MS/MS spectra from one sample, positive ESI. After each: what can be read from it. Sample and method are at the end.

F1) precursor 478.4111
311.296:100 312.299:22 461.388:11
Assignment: The ion is C26H56NO6+. Some main peaks are unassigned, so the spectrum may be mixed. Observed at 8.2 min.

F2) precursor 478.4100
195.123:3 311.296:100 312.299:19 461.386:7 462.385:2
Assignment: The ion is C26H56NO6+. Some main peaks are unassigned, so the spectrum may be mixed. Observed at 8.2 min.

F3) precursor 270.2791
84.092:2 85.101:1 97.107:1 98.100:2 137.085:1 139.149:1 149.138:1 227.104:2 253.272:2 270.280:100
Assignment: Tentative composition C17H36NO+. Observed at 8.2 min.

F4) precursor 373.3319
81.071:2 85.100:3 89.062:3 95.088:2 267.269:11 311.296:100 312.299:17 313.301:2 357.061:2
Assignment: The ion is C22H45O4+. This scan alone may not settle the call. Observed at 8.2 min.

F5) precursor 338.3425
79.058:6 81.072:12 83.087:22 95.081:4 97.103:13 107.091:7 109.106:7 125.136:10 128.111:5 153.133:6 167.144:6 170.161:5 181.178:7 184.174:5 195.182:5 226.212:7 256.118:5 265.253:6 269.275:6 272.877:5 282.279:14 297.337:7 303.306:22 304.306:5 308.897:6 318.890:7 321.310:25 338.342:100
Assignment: The ion is C22H44NO+. Observed at 8.4 min.

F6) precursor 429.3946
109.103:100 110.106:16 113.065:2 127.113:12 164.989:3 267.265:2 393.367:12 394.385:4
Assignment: The ion is C26H53O4+. This scan alone may not settle the call. Some main peaks are unassigned, so the spectrum may be mixed. Observed at 8.4 min.

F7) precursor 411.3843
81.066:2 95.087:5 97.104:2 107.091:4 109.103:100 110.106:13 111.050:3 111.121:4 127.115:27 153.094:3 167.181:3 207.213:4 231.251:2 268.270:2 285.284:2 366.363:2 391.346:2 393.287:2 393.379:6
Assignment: The ion is C26H51O3+. This scan alone may not settle the call. Some main peaks are unassigned, so the spectrum may be mixed. Observed at 8.4 min.

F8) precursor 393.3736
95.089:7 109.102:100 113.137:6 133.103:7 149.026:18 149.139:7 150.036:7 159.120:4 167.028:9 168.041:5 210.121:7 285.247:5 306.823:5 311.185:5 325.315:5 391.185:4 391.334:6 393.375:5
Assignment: The ion is C26H49O2+. This scan alone may not settle the call. Observed at 8.4 min.

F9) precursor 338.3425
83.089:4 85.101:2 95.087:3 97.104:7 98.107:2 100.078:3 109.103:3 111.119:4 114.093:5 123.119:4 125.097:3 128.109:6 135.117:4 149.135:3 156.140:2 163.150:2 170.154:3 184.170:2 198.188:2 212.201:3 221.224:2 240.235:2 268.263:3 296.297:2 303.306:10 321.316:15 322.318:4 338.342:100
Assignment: The ion is C22H44NO+. This scan alone may not settle the call. Observed at 8.4 min.

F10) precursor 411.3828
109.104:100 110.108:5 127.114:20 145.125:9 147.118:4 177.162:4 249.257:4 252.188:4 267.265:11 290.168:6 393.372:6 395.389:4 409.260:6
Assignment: The ion is C26H51O3+. This scan alone may not settle the call. Some main peaks are unassigned, so the spectrum may be mixed. Observed at 8.4 min.

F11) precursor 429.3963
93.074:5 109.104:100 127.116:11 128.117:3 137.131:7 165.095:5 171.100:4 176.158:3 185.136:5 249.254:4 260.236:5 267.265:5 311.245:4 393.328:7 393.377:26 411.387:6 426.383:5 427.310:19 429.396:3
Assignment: Tentative composition C26H53O4+. This scan alone may not settle the call. Some main peaks are unassigned, so the spectrum may be mixed. Observed at 8.4 min.

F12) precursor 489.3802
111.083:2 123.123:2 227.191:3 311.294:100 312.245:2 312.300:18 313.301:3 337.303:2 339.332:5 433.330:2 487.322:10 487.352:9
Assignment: Ion C27H53O7+, likely [M+H]+ of C27H52O7; structure open. Estimated probability 0.82. Observed at 8.5 min.
Structure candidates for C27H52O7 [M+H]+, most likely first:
0.38 CCCCCCCCCCCCCCCCCC(=O)OCCOCCOCCOCCC(=O)O
0.10 CCCCCCCCCCCCCCCCCC(=O)OCCOCCOCCOCC(=O)OC
0.52 something else

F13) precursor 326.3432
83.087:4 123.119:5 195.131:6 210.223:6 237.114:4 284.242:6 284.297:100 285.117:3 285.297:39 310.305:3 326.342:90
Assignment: Tentative composition C21H44NO+. This scan alone may not settle the call. Observed at 8.5 min.

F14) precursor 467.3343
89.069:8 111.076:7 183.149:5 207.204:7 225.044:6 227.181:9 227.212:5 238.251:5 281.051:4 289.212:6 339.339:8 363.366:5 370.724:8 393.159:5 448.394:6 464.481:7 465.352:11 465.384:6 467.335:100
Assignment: Tentative composition C27H47O6+. This scan alone may not settle the call. Observed at 8.5 min.

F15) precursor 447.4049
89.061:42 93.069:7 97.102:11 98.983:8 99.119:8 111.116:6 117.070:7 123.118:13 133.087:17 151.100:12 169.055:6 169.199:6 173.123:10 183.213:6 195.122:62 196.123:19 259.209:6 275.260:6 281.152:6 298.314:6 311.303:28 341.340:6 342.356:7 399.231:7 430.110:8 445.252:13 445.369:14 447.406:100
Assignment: The ion is C26H55O5+. This scan alone may not settle the call. Observed at 8.6 min.

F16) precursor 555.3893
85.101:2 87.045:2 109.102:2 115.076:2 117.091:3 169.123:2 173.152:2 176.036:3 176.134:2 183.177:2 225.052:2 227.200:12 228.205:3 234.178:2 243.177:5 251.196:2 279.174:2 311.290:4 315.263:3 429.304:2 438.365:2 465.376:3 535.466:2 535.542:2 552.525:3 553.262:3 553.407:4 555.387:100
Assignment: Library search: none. No formula scored well. By mass alone: 117.091 C6H13O2+, 115.076 C6H11O2+, 85.101 C6H13+. Observed at 8.6 min.

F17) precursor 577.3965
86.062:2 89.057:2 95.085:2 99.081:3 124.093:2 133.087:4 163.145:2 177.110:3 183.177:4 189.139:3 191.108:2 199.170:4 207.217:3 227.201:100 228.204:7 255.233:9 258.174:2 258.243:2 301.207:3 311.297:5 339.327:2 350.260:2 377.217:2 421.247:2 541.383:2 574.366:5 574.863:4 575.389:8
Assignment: Tentative composition C30H57O10+. This scan alone may not settle the call. Estimated probability 0.77. Observed at 8.6 min.
Structure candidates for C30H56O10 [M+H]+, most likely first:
0.09 CCCCCCCCCCCC(O)CC(=O)OC(CCCCCCC)CC(=O)OC1OC(CO)C(O)C(O)C1O
0.07 C=C(C)C(=O)OCCOCCOCCOCCOCCOCCOCCOC(=O)CCCCCCCCCCC
0.05 CCCCCCCCCCCC(CC(=O)OC(=O)CC(O)CCCCCCC)OC1OC(CO)C(O)C(O)C1O
0.79 something else

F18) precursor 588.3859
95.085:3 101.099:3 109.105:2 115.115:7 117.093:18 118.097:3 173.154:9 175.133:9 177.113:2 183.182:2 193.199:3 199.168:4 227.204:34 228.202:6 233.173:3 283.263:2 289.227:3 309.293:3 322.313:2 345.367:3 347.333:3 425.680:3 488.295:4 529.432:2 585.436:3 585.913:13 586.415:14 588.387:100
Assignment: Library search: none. No formula scored well. By mass alone: 173.154 C10H21O2+, 95.085 C7H11+. Observed at 8.6 min.

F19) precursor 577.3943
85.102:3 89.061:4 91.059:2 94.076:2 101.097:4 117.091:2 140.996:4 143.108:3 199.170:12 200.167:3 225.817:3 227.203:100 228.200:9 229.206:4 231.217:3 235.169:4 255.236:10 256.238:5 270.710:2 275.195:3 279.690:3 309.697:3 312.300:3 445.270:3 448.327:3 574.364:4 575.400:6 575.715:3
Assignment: Tentative composition C30H57O10+. This scan alone may not settle the call. Observed at 8.6 min.

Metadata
Organism: Homo sapiens
MS platform: maXis
Study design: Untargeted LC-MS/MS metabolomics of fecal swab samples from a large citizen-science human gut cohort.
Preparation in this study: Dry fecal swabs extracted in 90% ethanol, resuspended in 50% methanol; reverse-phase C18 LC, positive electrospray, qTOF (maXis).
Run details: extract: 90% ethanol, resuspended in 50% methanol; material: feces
Data set: AmericanGut3K dataset
Tags: Fecal
Repository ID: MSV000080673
